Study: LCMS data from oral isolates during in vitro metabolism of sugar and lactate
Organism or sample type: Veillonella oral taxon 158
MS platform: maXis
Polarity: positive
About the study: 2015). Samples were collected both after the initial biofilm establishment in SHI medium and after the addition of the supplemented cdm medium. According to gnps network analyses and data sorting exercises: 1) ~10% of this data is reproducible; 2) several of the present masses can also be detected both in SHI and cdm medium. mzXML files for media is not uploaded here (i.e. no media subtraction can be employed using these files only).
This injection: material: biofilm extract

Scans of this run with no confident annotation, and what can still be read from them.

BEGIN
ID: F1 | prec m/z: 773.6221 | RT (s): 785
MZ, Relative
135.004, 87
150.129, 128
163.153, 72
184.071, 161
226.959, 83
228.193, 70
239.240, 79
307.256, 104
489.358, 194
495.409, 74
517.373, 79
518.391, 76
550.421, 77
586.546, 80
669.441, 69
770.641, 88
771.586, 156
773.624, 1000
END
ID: Best ion formula, uncertain: C43H86N2O7P+. This ion alone may not settle the call.

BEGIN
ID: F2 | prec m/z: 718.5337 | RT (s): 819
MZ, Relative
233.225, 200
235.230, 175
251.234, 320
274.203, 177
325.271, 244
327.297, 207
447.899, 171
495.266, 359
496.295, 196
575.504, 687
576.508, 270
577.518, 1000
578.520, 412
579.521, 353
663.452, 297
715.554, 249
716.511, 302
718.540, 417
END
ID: A weak lead: PE 34:1, C39H76NO8P, [M+H]+. A better scan would help confirm this.
Peaks: 233.225 C17H29+; 251.234 C17H31O+; 274.203 C14H28NO4+; 325.271 C20H37O3+; 575.504 C37H67O4+; 577.518 C37H69O4+; 718.540 precursor

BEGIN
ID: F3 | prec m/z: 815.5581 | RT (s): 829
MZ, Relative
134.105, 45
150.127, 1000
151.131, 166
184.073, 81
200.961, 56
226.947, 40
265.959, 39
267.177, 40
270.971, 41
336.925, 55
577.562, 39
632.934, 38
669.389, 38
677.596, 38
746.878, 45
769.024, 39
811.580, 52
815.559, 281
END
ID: Best ion formula, uncertain: C46H81NaO8P+. This ion alone may not settle the call. Some main peaks are unassigned, so the spectrum may be mixed.

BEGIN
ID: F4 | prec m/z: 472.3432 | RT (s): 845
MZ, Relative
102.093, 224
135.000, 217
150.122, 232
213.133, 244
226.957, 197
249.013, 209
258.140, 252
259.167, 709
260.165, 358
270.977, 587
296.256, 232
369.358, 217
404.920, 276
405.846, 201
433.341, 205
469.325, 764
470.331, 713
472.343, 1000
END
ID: Small ions: 150.122 C5H16N3O2+, 102.093 C5H12NO+.
